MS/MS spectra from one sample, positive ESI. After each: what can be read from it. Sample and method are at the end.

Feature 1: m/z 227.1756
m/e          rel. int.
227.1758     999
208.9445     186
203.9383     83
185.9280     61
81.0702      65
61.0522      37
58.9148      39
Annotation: Ion formula probably C12H23N2O2+. Another ion of the same compound would help confirm this. Retention 148 s.

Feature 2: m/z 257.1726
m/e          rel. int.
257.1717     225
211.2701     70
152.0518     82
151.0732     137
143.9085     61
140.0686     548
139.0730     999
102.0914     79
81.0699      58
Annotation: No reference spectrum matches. No confident formula. Retention 155 s.

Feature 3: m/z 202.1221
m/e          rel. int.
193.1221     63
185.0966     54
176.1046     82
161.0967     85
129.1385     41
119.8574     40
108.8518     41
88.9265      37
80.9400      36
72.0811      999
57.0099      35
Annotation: Ion formula probably C13H16NO+. Retention 203 s.
Fragment ions: m/z 72.0811 C4H10N+; m/z 161.0967 C11H13O+ loss of C2H3N; m/z 185.0966 C13H13O+ loss of NH3

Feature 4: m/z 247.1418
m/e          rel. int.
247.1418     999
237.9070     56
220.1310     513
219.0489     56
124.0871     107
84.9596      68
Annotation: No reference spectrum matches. No confident formula. Precursor loses HCN to 220.1310. By mass alone: 124.0871 C6H10N3+. Retention 222 s.

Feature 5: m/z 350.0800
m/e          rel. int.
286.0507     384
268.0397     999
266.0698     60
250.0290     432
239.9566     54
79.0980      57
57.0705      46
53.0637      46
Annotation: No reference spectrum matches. Ranked ion formulas (unconfirmed): C15H16N3O5S+, score 0.73. If right, neutral C15H15N3O5S, [M+H]+. If C15H16N3O5S+: fragment formulas: 286.0507 C10H12N3O5S+, 268.0397 C10H10N3O4S+, 250.0290 C10H8N3O3S+, 57.0705 C4H9+. Retention 260 s.

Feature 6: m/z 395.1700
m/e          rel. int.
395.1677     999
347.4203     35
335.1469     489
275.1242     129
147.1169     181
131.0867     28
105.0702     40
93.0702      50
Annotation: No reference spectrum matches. No confident formula. By mass alone: 147.1169 C11H15+, 105.0702 C8H9+, 93.0702 C7H9+. Retention 273 s.

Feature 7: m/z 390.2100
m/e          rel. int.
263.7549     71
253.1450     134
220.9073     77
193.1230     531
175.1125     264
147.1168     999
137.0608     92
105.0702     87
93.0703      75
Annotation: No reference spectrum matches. Ranked ion formulas (unconfirmed): C16H33NNaO8+, score 0.37. By mass alone: 147.1168 C11H15+, 105.0702 C8H9+, 93.0703 C7H9+. Retention 273 s.

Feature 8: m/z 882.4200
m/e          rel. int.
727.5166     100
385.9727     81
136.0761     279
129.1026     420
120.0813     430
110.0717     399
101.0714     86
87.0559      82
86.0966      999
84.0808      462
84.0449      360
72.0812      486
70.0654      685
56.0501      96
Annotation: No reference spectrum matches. No confident formula. By mass alone: 136.0761 C8H10NO+, 129.1026 C6H13N2O+, 120.0813 C8H10N+, 101.0714 C4H9N2O+, 87.0559 C3H7N2O+, 86.0966 C5H12N+, 84.0808 C5H10N+, 84.0449 C4H6NO+, 72.0812 C4H10N+, 70.0654 C4H8N+, 56.0501 C3H6N+. Retention 281 s.

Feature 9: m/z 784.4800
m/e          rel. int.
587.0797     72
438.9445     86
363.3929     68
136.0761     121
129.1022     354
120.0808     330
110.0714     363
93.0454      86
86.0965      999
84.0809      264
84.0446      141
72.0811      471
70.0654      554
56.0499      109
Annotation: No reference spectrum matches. No confident formula. By mass alone: 136.0761 C8H10NO+, 129.1022 C6H13N2O+, 120.0808 C8H10N+, 110.0714 C5H8N3+, 93.0454 C5H5N2+, 86.0965 C5H12N+, 84.0809 C5H10N+, 84.0446 C4H6NO+, 72.0811 C4H10N+, 70.0654 C4H8N+, 56.0499 C3H6N+. Retention 294 s.

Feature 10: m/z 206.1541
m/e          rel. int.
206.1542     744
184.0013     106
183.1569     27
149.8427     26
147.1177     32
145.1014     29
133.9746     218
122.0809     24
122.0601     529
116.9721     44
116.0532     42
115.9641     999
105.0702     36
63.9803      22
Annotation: Ion formula probably C13H20NO+. The call may need more than this one scan. Much of the strong signal is not assigned to this ion. Retention 296 s.

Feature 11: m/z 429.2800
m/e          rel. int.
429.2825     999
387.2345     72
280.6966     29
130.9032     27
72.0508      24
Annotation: Ion formula probably C21H42NaO7+. Another ion of the same compound would help confirm this. Retention 317 s.

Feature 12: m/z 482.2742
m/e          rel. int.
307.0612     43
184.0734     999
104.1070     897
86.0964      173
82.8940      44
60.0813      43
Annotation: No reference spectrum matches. Ranked ion formulas (unconfirmed): C25H40NO8+, score 0.45. By mass alone: 104.1070 C5H14NO+, 86.0964 C5H12N+. Retention 356 s.

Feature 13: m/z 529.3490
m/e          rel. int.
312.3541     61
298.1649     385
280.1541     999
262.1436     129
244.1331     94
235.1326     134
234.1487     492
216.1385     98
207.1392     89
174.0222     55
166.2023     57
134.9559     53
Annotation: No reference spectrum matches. Ranked ion formulas (unconfirmed): C27H49N2O8+, score 0.56. If C27H49N2O8+: peaks explained: 298.1649 C15H24NO5+, 280.1541 C15H22NO4+, 262.1436 C15H20NO3+, 244.1331 C15H18NO2+, 235.1326 C14H19O3+, 234.1487 C14H20NO2+, 216.1385 C14H18NO+. Retention 397 s.

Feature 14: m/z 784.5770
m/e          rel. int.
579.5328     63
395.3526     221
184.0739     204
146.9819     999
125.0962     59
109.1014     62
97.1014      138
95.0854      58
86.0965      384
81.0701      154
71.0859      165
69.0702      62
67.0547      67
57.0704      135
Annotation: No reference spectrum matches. No confident formula. By mass alone: 125.0962 C8H13O+, 109.1014 C8H13+, 97.1014 C7H13+, 95.0854 C7H11+, 86.0965 C5H12N+, 81.0701 C6H9+, 71.0859 C5H11+, 69.0702 C5H9+, 67.0547 C5H7+, 57.0704 C4H9+. Retention 551 s.

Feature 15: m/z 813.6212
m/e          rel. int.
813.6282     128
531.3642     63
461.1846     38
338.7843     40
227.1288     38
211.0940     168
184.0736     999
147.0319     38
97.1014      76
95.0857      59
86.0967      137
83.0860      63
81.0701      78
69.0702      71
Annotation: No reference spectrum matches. No confident formula. By mass alone: 97.1014 C7H13+, 95.0857 C7H11+, 86.0967 C5H12N+, 83.0860 C6H11+, 81.0701 C6H9+, 69.0702 C5H9+. Retention 563 s.

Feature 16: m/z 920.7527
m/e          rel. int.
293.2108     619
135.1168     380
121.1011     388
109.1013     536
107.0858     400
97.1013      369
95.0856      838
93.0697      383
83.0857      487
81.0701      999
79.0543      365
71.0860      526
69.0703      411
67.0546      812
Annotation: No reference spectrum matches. No confident formula. By mass alone: 135.1168 C10H15+, 121.1011 C9H13+, 109.1013 C8H13+, 107.0858 C8H11+, 97.1013 C7H13+, 95.0856 C7H11+, 93.0697 C7H9+, 83.0857 C6H11+, 81.0701 C6H9+, 79.0543 C6H7+, 71.0860 C5H11+, 69.0703 C5H9+, 67.0546 C5H7+. Retention 581 s.

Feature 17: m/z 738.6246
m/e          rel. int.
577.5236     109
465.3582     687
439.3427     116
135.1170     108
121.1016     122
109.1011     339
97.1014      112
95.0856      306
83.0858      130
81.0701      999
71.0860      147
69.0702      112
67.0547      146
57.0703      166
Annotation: Ion formula probably C44H84NO7+. Retention 589 s.
Fragment ions: m/z 57.0703 C4H9+; m/z 67.0547 C5H7+; m/z 69.0702 C5H9+; m/z 71.0860 C5H11+; m/z 81.0701 C6H9+; m/z 83.0858 C6H11+; m/z 95.0856 C7H11+; m/z 97.1014 C7H13+; m/z 109.1011 C8H13+; m/z 121.1016 C9H13+; m/z 135.1170 C10H15+; m/z 439.3427 C26H47O5+; m/z 465.3582 C28H49O5+

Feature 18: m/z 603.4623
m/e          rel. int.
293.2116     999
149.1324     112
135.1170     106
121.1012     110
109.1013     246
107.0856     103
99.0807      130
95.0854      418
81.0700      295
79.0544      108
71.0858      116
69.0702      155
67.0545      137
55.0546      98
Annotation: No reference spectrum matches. Ranked ion formulas (unconfirmed): C37H63O6+, score 0.78. If right, neutral C37H62O6, [M+H]+. If C37H63O6+: fragments: 293.2116 C18H29O3+, 149.1324 C11H17+, 135.1170 C10H15+, 121.1012 C9H13+, 109.1013 C8H13+, 107.0856 C8H11+, 99.0807 C6H11O+, 95.0854 C7H11+, 81.0700 C6H9+, 79.0544 C6H7+, 71.0858 C5H11+, 69.0702 C5H9+, 67.0545 C5H7+, 55.0546 C4H7+. Retention 591 s.

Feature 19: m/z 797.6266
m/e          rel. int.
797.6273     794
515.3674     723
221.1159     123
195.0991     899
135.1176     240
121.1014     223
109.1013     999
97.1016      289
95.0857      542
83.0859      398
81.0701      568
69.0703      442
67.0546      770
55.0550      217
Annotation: Ion formula probably C48H86NaO7+. Class: Glycerolipids. Retention 638 s.
Fragment ions: m/z 55.0550 C4H7+; m/z 67.0546 C5H7+; m/z 69.0703 C5H9+; m/z 81.0701 C6H9+; m/z 83.0859 C6H11+; m/z 95.0857 C7H11+; m/z 97.1016 C7H13+; m/z 109.1013 C8H13+; m/z 121.1014 C9H13+; m/z 135.1176 C10H15+; m/z 195.0991 C9H16NaO3+; m/z 221.1159 C11H18NaO3+; m/z 797.6273 precursor

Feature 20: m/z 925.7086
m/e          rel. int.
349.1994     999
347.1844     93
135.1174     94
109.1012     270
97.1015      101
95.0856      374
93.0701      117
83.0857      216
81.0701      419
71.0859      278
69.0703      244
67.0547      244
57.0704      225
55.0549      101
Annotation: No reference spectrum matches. No confident formula. By mass alone: 135.1174 C10H15+, 109.1012 C8H13+, 97.1015 C7H13+, 95.0856 C7H11+, 93.0701 C7H9+, 83.0857 C6H11+, 81.0701 C6H9+, 71.0859 C5H11+, 69.0703 C5H9+, 67.0547 C5H7+, 57.0704 C4H9+, 55.0549 C4H7+. Retention 648 s.

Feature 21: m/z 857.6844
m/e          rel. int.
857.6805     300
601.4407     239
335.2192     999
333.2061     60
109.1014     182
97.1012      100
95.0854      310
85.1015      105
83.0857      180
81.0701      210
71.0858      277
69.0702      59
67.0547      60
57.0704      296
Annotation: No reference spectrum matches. No confident formula. By mass alone: 109.1014 C8H13+, 97.1012 C7H13+, 95.0854 C7H11+, 85.1015 C6H13+, 83.0857 C6H11+, 81.0701 C6H9+, 71.0858 C5H11+, 69.0702 C5H9+, 67.0547 C5H7+, 57.0704 C4H9+. Retention 660 s.

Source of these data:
Organism or sample type: Mus musculus
Mass spectrometer: Q Exactive
Preparation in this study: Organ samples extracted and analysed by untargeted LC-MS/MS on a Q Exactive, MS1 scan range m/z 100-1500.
Material: heart
Sex: female
Study: ABX 3D Mouse Plates 22-28
MassIVE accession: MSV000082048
